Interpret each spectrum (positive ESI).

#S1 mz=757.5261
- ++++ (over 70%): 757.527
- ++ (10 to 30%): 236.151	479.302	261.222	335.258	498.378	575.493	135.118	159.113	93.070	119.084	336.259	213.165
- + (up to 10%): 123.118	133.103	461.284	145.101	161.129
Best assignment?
Ion formula probably C45H73O9+. This scan alone may not settle the call. tR 11.9 min.

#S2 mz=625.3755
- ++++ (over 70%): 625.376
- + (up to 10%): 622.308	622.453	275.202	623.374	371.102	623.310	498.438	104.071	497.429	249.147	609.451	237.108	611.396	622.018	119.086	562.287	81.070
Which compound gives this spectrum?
By mass alone: 119.086 C9H11+, 104.071 C4H10NO2+, 81.070 C6H9+. tR 11.8 min.

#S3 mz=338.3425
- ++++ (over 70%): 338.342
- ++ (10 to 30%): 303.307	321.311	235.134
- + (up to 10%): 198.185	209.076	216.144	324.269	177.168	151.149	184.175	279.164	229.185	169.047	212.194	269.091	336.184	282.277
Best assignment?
Ion formula C22H44NO+; adduct and structure open. This scan alone may not settle the call. tR 11.8 min.

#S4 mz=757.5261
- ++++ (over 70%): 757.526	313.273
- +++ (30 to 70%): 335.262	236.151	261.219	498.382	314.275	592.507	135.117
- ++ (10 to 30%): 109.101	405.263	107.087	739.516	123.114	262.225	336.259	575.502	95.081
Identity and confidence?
Ion formula probably C45H73O9+. This scan alone may not settle the call. tR 11.9 min.

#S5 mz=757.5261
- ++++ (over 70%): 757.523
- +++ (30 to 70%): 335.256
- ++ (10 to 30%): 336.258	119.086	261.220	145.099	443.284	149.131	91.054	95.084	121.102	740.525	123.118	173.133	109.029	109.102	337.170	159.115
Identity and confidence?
Ion formula probably C45H73O9+. This scan alone may not settle the call. tR 11.7 min.

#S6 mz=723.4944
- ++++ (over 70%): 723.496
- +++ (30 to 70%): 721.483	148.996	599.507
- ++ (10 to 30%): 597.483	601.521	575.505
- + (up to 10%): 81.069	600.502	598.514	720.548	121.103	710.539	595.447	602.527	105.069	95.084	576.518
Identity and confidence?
Ion formula probably C39H73NaO8P+. This scan alone may not settle the call. tR 11.8 min.

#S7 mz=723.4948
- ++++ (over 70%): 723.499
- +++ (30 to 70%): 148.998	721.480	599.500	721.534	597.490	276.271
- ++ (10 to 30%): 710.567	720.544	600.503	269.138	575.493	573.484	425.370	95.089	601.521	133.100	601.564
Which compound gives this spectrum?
Ion formula C41H72O8P+; adduct and structure open. This scan alone may not settle the call. tR 11.8 min.

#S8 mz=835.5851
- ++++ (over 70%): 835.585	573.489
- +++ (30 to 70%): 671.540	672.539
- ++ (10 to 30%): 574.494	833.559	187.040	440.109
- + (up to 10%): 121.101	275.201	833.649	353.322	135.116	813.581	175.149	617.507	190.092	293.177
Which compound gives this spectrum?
By mass alone: 121.101 C9H13+. tR 11.8 min.

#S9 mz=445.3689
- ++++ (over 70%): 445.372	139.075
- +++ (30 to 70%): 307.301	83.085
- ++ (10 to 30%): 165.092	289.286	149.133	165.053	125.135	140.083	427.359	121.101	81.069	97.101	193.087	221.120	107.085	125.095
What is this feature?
By mass alone: 165.092 C10H13O2+, 139.075 C8H11O2+, 121.101 C9H13+, 107.085 C8H11+, 97.101 C7H13+. tR 11.9 min.

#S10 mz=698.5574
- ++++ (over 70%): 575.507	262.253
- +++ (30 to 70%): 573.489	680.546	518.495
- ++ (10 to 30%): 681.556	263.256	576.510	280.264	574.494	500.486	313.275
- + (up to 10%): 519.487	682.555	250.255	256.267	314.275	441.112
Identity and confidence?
Ion formula C40H76NO8+; adduct and structure open. Likely class: Sphingolipids. tR 11.8 min.
Peaks:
681.556 = C40H75NO7+•
680.546 = C40H74NO7+
573.489 = C37H65O4+
518.495 = C34H64NO2+
280.264 = C18H34NO+
262.253 = C18H32N+

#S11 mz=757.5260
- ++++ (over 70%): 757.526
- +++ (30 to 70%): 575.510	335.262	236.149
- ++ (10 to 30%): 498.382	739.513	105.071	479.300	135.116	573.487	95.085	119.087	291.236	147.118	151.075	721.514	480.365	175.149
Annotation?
Ion formula probably C45H73O9+. This scan alone may not settle the call. tR 11.9 min.

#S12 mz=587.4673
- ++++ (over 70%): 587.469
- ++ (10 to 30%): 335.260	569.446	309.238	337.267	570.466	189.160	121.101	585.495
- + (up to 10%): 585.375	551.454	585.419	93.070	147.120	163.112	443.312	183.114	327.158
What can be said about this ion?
Ion formula C37H63O5+; adduct and structure open. tR 11.8 min.

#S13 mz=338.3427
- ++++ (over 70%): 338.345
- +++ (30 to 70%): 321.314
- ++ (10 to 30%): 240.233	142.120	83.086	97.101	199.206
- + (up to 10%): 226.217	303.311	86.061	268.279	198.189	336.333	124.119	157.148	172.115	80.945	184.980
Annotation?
By mass alone: 97.101 C7H13+, 83.086 C6H11+. tR 11.8 min.

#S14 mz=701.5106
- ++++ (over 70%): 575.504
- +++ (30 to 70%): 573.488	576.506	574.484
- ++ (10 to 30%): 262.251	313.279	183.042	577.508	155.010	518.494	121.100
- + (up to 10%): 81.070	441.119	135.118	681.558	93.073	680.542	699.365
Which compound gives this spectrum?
[M+H]+ of C39H73O8P; probably 1-palmitoyl-2-linoleoyl-glycero-3-phosphoethanol, CCCCCC=CCC=CCCCCCCCC(=O)OC(COC(=O)CCCCCCCCCCCCCCC)COP(=O)(O)OCC or a near isomer. Likely class: Glycerophospholipids. tR 11.7 min.
Candidates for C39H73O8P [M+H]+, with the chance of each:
1-palmitoyl-2-linoleoyl-glycero-3-phosphoethanol, CCCCCC=CCC=CCCCCCCCC(=O)OC(COC(=O)CCCCCCCCCCCCCCC)COP(=O)(O)OCC (22%)
CCCCCC=CCC=CCCCCCCCC(=O)OCC(COP(=O)(O)OCC)OC(=O)CCCCCCCCCCCCCCC (4%)
CCCCCCCC=CCCCCCCCC(=O)OCC(COP(=O)(O)OCC)OC(=O)CCCCCCCC=CCCCCCCC (4%)
CCCCC=CCC=CCCCCCCCC(=O)OC(COC(=O)CCCCCCCCCCCCCCCC)COP(=O)(O)OCC (3%)
not listed (67%)
Peaks:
575.504 = C37H67O4+
573.488 = C37H65O4+
183.042 = C5H12O5P+
155.010 = C3H8O5P+
135.118 = C10H15+
81.070 = C6H9+

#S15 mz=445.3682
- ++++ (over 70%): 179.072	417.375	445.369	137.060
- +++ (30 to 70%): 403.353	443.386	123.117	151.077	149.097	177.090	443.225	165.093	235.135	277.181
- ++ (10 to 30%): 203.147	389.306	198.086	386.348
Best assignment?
Ion formula probably C29H49O3+. Some main peaks are unassigned, so the spectrum may be mixed. tR 11.9 min.

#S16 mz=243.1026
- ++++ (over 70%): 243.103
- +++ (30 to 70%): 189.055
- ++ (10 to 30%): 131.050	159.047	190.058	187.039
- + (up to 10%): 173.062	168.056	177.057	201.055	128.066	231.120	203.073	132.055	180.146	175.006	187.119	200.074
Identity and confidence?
Ion formula C15H15O3+; adduct and structure open. This scan alone may not settle the call. tR 11.9 min.
Candidates, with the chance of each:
Meranzin, COc1ccc2ccc(=O)oc2c1CC(O)C(C)(C)O as [M+H-2H2O]+ (11%)
Auraptenol, C=C(C)C(O)Cc1c(OC)ccc2ccc(=O)oc12 as [M+H-H2O]+ (3%)
not listed (86%)
Peaks:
243.103 = C15H15O3+ precursor
201.055 = C12H9O3+
189.055 = C11H9O3+
187.039 = C11H7O3+
168.056 = C12H8O+•
131.050 = C9H7O+

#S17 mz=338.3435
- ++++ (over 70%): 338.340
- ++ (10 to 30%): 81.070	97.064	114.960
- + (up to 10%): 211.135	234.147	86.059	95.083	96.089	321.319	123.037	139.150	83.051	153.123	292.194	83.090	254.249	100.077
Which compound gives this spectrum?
By mass alone: 97.064 C6H9O+, 81.070 C6H9+. tR 11.8 min.

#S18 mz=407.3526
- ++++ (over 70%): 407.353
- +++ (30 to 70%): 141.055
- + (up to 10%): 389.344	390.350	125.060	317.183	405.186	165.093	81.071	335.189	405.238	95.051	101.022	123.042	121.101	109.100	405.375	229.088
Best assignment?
Ion formula probably C26H47O3+. tR 11.9 min.
Peaks:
407.353 = C26H47O3+ precursor
390.350 = C26H46O2+•
141.055 = C7H9O3+
125.060 = C7H9O2+
121.101 = C9H13+
101.022 = C4H5O3+

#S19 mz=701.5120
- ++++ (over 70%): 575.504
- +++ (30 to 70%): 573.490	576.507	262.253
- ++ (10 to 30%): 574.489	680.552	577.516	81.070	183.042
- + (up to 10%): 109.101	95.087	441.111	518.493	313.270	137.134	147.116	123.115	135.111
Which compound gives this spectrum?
[M+H]+ of C39H73O8P; a weak lead is 1-palmitoyl-2-linoleoyl-glycero-3-phosphoethanol, CCCCCC=CCC=CCCCCCCCC(=O)OC(COC(=O)CCCCCCCCCCCCCCC)COP(=O)(O)OCC or something close to it. Likely class: Glycerophospholipids. tR 11.8 min.
Candidates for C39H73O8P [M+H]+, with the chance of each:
1-palmitoyl-2-linoleoyl-glycero-3-phosphoethanol, CCCCCC=CCC=CCCCCCCCC(=O)OC(COC(=O)CCCCCCCCCCCCCCC)COP(=O)(O)OCC (54%)
CCCCCC=CCC=CCCCCCCCC(=O)OCC(COP(=O)(O)OCC)OC(=O)CCCCCCCCCCCCCCC (13%)
CCCCCCCC=CCCCCCCCC(=O)OCC(COP(=O)(O)OCC)OC(=O)CCCCCCCC=CCCCCCCC (4%)
CCCCC=CCCCCCCCC(=O)OCC(COP(=O)(O)OCC)OC(=O)CCCCCCCCCC=CCCCCCCCC (4%)
CCCC=CCCCCCCCC(=O)OCC(COP(=O)(O)OCC)OC(=O)CCCCCCCCCC=CCCCCCCCCC (3%)
not listed (22%)
Peaks:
575.504 = C37H67O4+
573.490 = C37H65O4+
183.042 = C5H12O5P+
147.116 = C11H15+
109.101 = C8H13+
81.070 = C6H9+

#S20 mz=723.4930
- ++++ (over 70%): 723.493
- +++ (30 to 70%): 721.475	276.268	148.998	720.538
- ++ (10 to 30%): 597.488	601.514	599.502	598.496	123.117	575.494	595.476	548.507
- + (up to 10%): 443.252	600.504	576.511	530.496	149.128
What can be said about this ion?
Ion formula probably C39H73NaO8P+. tR 11.8 min.

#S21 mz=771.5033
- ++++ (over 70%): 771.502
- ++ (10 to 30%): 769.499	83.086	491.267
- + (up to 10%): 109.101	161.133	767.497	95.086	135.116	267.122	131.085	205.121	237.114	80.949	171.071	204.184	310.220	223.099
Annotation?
Ion formula probably C43H72NaO10+. tR 11.8 min.

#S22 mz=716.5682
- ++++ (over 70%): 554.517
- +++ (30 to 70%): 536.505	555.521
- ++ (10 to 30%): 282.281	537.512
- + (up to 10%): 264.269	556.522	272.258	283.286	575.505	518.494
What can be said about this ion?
Ion formula C40H78NO9+; adduct and structure open. tR 11.8 min.

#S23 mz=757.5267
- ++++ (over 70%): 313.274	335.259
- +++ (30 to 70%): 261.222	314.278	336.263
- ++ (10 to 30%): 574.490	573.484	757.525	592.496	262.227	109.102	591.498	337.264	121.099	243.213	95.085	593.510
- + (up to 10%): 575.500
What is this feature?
Ion formula probably C45H73O9+. This scan alone may not settle the call. tR 12.0 min.
Peaks:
757.525 = C45H73O9+ precursor
593.510 = C44H65+
591.498 = C37H67O5+
335.259 = C21H35O3+
313.274 = C19H37O3+
261.222 = C18H29O+
109.102 = C8H13+
95.085 = C7H11+

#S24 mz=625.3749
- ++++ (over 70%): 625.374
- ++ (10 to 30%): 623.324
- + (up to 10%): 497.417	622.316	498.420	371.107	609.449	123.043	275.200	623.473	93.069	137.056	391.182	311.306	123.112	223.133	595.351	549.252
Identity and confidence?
By mass alone: 93.069 C7H9+. tR 11.8 min.

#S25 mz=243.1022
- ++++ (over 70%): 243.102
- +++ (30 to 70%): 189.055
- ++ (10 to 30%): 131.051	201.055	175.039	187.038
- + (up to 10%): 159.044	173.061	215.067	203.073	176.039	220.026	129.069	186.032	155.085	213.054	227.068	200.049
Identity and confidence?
Ion formula C15H15O3+; adduct and structure open. This scan alone may not settle the call. tR 11.8 min.
Candidates, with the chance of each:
Auraptenol, C=C(C)C(O)Cc1c(OC)ccc2ccc(=O)oc12 as [M+H-H2O]+ (30%)
Meranzin, COc1ccc2ccc(=O)oc2c1CC(O)C(C)(C)O as [M+H-2H2O]+ (6%)
7-methoxy-8-[(1Z,3E)-penta-1,3-dienyl]chromen-2-one, CC=CC=Cc1c(OC)ccc2ccc(=O)oc12 as [M+H]+ (4%)
8-(2,3-dihydroxypentyl)-7-methoxychromen-2-one, CCC(O)C(O)Cc1c(OC)ccc2ccc(=O)oc12 as [M+H-2H2O]+ (3%)
not listed (57%)
Peaks:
243.102 = C15H15O3+ precursor
213.054 = C13H9O3+
201.055 = C12H9O3+
189.055 = C11H9O3+
187.038 = C11H7O3+
175.039 = C10H7O3+
159.044 = C10H7O2+
155.085 = C12H11+
129.069 = C10H9+

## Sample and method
Organism: Citrus sinensis
Mass spectrometer: maXis 4G
Preparation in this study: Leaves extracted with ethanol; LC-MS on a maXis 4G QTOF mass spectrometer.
Method: maXis 4G LC-MS
Material: leaf
Extract: ethanol
Data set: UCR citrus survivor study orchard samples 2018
